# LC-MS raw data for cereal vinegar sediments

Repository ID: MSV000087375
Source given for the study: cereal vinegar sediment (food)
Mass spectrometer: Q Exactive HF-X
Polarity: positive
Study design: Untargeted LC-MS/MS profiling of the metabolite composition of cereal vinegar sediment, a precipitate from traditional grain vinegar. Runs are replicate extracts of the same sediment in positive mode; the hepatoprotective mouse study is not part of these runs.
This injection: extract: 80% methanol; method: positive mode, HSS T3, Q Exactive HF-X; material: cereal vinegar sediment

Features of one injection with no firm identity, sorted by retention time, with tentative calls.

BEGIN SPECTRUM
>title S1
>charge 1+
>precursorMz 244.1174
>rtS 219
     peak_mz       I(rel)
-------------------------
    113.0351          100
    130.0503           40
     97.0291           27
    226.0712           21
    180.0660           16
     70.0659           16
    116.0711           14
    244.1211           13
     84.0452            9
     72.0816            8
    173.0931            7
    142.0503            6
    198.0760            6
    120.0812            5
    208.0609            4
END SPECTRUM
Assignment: The ion is C11H18NO5+. A better scan would help confirm this.

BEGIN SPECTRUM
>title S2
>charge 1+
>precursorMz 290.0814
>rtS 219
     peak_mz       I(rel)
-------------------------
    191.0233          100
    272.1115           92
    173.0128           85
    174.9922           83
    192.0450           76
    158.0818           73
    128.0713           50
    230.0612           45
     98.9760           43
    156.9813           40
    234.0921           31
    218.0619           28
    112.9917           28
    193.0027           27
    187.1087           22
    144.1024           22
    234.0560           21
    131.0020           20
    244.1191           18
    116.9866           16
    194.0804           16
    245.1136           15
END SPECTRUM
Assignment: Neutral losses: C2H4O2 to 230.0612. By mass alone: 158.0818 C7H12NO3+, 144.1024 C7H14NO2+, 128.0713 C6H10NO2+.

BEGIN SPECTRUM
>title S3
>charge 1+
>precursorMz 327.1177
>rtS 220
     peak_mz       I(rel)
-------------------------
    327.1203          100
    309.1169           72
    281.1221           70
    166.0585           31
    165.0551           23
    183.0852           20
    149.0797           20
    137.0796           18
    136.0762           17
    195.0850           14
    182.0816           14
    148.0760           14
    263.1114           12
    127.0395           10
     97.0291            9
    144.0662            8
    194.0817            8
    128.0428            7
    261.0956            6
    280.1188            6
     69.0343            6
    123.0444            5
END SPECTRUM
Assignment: By mass alone: 144.0662 C6H10NO3+, 136.0762 C8H10NO+, 127.0395 C6H7O3+, 123.0444 C7H7O2+, 97.0291 C5H5O2+, 69.0343 C4H5O+.

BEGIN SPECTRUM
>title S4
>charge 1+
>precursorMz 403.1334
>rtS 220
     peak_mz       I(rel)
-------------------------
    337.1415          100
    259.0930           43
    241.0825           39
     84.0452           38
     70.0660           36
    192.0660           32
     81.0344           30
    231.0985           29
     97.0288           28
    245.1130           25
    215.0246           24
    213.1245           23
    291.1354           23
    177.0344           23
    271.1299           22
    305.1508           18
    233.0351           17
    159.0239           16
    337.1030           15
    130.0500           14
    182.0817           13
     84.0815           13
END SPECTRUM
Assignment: Neutral losses: C6H10O5 to 241.0825. By mass alone: 130.0500 C5H8NO3+, 97.0288 C5H5O2+, 84.0815 C5H10N+, 84.0452 C4H6NO+, 70.0660 C4H8N+.

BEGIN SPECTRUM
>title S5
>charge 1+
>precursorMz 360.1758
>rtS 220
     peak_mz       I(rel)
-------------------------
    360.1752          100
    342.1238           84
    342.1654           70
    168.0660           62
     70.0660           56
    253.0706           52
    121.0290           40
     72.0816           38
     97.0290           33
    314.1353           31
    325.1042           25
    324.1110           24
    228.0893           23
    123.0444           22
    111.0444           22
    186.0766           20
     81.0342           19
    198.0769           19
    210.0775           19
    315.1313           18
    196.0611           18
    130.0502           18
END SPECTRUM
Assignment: Neutral losses: C2H6O to 314.1353. By mass alone: 168.0660 C8H10NO3+, 130.0502 C5H8NO3+, 123.0444 C7H7O2+, 111.0444 C6H7O2+, 97.0290 C5H5O2+, 81.0342 C5H5O+, 72.0816 C4H10N+.

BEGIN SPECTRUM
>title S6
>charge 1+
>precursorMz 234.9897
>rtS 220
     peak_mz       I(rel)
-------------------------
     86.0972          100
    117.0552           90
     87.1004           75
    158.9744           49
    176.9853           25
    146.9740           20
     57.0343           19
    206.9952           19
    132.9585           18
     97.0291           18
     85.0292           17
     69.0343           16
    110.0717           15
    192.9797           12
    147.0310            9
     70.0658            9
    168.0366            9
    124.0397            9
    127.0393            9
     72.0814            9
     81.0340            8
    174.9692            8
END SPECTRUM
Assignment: Neutral losses: CO to 206.9952, C2H2O to 192.9797. By mass alone: 127.0393 C6H7O3+, 97.0291 C5H5O2+, 85.0292 C4H5O2+, 81.0340 C5H5O+, 69.0343 C4H5O+.

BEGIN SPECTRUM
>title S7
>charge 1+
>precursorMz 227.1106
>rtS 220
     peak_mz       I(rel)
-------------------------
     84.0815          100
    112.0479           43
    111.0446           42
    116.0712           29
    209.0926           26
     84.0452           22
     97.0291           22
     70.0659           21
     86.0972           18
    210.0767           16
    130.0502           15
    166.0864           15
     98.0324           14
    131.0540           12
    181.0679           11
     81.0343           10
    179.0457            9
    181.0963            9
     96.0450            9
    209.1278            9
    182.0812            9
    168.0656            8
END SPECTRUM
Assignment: By mass alone: 130.0502 C5H8NO3+, 116.0712 C5H10NO2+, 111.0446 C6H7O2+, 97.0291 C5H5O2+, 84.0452 C4H6NO+, 81.0343 C5H5O+, 70.0659 C4H8N+.

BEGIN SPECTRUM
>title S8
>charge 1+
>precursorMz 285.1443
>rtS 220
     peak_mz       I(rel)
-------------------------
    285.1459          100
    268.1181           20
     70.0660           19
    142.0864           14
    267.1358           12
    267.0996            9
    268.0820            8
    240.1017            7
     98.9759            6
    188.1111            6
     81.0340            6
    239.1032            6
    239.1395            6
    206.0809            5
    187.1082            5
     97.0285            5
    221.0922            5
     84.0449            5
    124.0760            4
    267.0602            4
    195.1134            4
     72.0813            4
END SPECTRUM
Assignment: The ion is C13H21N2O5+.
Fragment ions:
  70.0660 C4H8N+
  72.0813 C4H10N+
  81.0340 C5H5O+
  84.0449 C4H6NO+
  97.0285 C5H5O2+
  124.0760 C7H10NO+
  142.0864 C7H12NO2+
  187.1082 C8H15N2O3+
  195.1134 C10H15N2O2+
  221.0922 C11H13N2O3+
  239.1032 C11H15N2O4+
  239.1395 C12H19N2O3+
  267.1358 C13H19N2O4+
  285.1459 C13H21N2O5+ precursor

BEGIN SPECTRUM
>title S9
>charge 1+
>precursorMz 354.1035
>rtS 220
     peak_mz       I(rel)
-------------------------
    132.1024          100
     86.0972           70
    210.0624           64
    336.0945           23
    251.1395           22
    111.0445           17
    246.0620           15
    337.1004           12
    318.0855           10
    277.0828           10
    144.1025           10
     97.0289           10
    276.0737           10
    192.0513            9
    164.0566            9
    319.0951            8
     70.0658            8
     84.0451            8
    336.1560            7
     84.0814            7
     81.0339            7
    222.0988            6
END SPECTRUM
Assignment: Neutral losses: H2O to 336.0945. Ranked ion formulas (unconfirmed): C12H20NO11+ 0.82. Under C12H20NO11+: fragments: 336.0945 C12H18NO10+, 246.0620 C9H12NO7+, 222.0988 C8H16NO6+, 210.0624 C6H12NO7+, 192.0513 C6H10NO6+, 164.0566 C5H10NO5+, 144.1025 C7H14NO2+, 132.1024 C6H14NO2+, 111.0445 C6H7O2+, 97.0289 C5H5O2+, 86.0972 C5H12N+, 84.0814 C5H10N+, 84.0451 C4H6NO+, 81.0339 C5H5O+, 70.0658 C4H8N+.

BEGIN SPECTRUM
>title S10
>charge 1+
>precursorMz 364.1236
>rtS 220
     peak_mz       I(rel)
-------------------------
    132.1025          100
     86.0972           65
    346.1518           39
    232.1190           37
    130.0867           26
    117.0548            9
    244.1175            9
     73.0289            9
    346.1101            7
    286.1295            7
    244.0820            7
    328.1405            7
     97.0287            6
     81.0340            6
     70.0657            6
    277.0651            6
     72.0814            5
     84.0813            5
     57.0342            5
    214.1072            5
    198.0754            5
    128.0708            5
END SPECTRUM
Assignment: Best ion formula, uncertain: C14H22NO10+.
Fragment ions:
  57.0342 C3H5O+
  70.0657 C4H8N+
  72.0814 C4H10N+
  73.0289 C3H5O2+
  81.0340 C5H5O+
  84.0813 C5H10N+
  86.0972 C5H12N+
  97.0287 C5H5O2+
  117.0548 C5H9O3+
  128.0708 C6H10NO2+
  130.0867 C6H12NO2+
  132.1025 C6H14NO2+
  232.1190 C10H18NO5+
  244.0820 C10H14NO6+
  286.1295 C13H20NO6+

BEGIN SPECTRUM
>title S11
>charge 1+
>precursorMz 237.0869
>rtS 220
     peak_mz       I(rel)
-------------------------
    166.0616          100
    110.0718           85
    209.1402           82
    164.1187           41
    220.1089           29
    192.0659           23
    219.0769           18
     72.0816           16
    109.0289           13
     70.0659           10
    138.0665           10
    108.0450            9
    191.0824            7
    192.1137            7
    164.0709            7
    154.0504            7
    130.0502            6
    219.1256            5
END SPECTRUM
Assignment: Best ion formula, uncertain: C11H13N2O4+. This spectrum alone may not be enough to confirm it.

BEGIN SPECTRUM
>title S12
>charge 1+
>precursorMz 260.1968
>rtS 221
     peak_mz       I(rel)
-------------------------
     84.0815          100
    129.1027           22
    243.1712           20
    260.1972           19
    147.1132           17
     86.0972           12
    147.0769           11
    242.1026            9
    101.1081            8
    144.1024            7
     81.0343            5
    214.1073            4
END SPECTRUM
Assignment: [M+H]+ of C12H25N3O3; probably H-Lys-Leu-OH, CC(C)CC(NC(=O)C(N)CCCCN)C(=O)O or a near isomer. Likely class: Carboxylic acids and derivatives.
Fragment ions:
  81.0343 C5H5O+
  84.0815 C5H10N+
  86.0972 C5H12N+
  101.1081 C5H13N2+
  129.1027 C6H13N2O+
  144.1024 C7H14NO2+
  147.0769 C5H11N2O3+
  147.1132 C6H15N2O2+
  243.1712 C12H23N2O3+
  260.1972 C12H26N3O3+ precursor
Ranked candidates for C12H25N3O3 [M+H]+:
  Lysyl-Isoleucine, CCC(C)C(NC(=O)C(N)CCCCN)C(=O)O 0.09
  isoleucyl-lysine, CCC(C)C(N)C(=O)NC(CCCCN)C(=O)O 0.05
  H-Lys-Leu-OH, CC(C)CC(NC(=O)C(N)CCCCN)C(=O)O 0.05
  6-amino-2-(2-aminohexanoylamino)hexanoic acid, CCCCC(N)C(=O)NC(CCCCN)C(=O)O 0.03
  something else 0.78

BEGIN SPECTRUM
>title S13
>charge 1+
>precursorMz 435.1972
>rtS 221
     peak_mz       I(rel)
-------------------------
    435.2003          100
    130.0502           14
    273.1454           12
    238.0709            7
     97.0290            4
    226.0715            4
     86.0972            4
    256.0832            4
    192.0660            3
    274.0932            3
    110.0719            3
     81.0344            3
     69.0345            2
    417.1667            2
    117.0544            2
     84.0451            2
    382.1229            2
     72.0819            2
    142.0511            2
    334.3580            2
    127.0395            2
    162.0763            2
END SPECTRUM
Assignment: Neutral losses: C6H10O5 to 273.1454. By mass alone: 142.0511 C6H8NO3+, 130.0502 C5H8NO3+, 127.0395 C6H7O3+, 110.0719 C5H8N3+, 97.0290 C5H5O2+, 86.0972 C5H12N+, 84.0451 C4H6NO+.

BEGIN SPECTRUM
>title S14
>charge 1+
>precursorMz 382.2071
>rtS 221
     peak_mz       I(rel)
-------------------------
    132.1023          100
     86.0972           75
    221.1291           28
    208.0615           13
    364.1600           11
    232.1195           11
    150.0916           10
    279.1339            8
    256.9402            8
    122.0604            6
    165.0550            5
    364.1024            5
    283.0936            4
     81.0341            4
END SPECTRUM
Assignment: Ranked ion formulas (unconfirmed): C16H32NO9+ 0.57. Under C16H32NO9+: fragment formulas: 232.1195 C10H18NO5+, 208.0615 C10H10NO4+, 165.0550 C9H9O3+, 150.0916 C9H12NO+, 81.0341 C5H5O+.

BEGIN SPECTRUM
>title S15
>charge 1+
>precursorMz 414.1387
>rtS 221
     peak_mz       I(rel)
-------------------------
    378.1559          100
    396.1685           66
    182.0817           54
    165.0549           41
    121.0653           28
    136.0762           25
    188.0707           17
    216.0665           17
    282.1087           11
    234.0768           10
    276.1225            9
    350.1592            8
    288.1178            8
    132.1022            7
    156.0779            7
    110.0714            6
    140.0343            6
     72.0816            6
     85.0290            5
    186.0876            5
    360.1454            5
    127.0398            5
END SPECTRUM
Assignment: By mass alone: 156.0779 C6H10N3O2+, 140.0343 C6H6NO3+, 136.0762 C8H10NO+, 132.1022 C6H14NO2+, 127.0398 C6H7O3+, 121.0653 C8H9O+, 110.0714 C5H8N3+, 85.0290 C4H5O2+, 72.0816 C4H10N+.

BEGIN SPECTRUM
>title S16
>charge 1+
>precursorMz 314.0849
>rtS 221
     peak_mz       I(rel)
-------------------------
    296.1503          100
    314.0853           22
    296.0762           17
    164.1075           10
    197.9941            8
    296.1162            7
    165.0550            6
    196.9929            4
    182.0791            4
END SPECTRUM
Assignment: Neutral losses: H2O to 296.0762.

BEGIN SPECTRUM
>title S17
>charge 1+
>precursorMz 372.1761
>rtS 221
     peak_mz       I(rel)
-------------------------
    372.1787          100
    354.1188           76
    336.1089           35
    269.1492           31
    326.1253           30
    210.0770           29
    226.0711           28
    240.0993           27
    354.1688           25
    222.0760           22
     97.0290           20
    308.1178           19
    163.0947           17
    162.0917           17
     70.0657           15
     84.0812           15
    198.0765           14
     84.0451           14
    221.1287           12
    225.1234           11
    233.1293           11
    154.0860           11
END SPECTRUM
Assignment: The ion is C16H26N3O7+. This ion alone may not settle the call.
Fragment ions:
  70.0657 C4H8N+
  84.0451 C4H6NO+
  84.0812 C5H10N+
  97.0290 C5H5O2+
  154.0860 C8H12NO2+
  162.0917 C10H12NO+
  198.0765 C9H12NO4+
  210.0770 C10H12NO4+
  221.1287 C12H17N2O2+
  226.0711 C10H12NO5+
  233.1293 C13H17N2O2+
  240.0993 C10H14N3O4+
  326.1253 C15H20NO7+
  354.1688 C16H24N3O6+
  372.1787 C16H26N3O7+ precursor

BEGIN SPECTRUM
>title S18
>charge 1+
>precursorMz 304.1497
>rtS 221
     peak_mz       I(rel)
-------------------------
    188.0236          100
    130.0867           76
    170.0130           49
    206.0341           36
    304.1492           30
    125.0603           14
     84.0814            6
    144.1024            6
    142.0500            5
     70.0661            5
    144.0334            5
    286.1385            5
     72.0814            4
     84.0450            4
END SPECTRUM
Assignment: By mass alone: 144.1024 C7H14NO2+, 142.0500 C6H8NO3+, 130.0867 C6H12NO2+, 125.0603 C7H9O2+, 84.0814 C5H10N+.

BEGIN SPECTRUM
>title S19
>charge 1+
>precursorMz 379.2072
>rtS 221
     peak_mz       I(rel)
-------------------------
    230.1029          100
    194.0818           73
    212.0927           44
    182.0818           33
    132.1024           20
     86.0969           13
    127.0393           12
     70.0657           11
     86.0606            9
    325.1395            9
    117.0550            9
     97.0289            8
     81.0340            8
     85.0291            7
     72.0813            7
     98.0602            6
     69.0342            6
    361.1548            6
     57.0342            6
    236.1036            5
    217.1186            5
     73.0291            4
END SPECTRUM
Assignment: By mass alone: 132.1024 C6H14NO2+, 127.0393 C6H7O3+, 117.0550 C5H9O3+, 98.0602 C5H8NO+, 97.0289 C5H5O2+, 86.0969 C5H12N+, 86.0606 C4H8NO+, 85.0291 C4H5O2+, 81.0340 C5H5O+, 72.0813 C4H10N+, 70.0657 C4H8N+, 69.0342 C4H5O+, 57.0342 C3H5O+. Ranked ion formulas (unconfirmed): C16H31N2O8+ 0.37.

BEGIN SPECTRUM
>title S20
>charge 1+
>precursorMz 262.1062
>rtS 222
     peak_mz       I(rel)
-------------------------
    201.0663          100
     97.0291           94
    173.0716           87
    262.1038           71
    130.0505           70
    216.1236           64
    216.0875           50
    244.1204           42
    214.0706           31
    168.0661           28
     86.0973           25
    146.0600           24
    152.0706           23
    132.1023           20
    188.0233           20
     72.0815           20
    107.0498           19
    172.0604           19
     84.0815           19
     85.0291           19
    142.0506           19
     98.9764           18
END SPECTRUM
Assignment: By mass alone: 168.0661 C8H10NO3+, 142.0506 C6H8NO3+, 132.1023 C6H14NO2+, 130.0505 C5H8NO3+, 107.0498 C7H7O+, 97.0291 C5H5O2+, 86.0973 C5H12N+, 85.0291 C4H5O2+, 84.0815 C5H10N+, 72.0815 C4H10N+.

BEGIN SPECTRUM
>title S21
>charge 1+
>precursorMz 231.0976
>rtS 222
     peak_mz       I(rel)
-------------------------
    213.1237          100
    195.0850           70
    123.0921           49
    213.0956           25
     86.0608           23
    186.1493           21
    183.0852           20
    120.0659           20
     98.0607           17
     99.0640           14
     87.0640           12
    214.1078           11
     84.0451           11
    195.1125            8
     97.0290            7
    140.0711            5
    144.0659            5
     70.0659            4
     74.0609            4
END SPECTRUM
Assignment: Best ion formula, uncertain: C9H15N2O5+. This spectrum alone may not be enough to confirm it. Much of the strong signal is not assigned to this ion.

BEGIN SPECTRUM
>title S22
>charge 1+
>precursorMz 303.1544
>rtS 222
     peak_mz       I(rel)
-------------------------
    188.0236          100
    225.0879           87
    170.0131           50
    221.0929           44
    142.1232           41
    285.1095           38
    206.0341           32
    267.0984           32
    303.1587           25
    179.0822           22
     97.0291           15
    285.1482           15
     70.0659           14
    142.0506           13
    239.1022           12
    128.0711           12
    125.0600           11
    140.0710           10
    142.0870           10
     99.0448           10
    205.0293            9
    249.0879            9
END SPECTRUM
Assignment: By mass alone: 142.1232 C8H16NO+, 142.0870 C7H12NO2+, 142.0506 C6H8NO3+, 140.0710 C7H10NO2+, 128.0711 C6H10NO2+, 125.0600 C7H9O2+, 99.0448 C5H7O2+, 97.0291 C5H5O2+, 70.0659 C4H8N+.
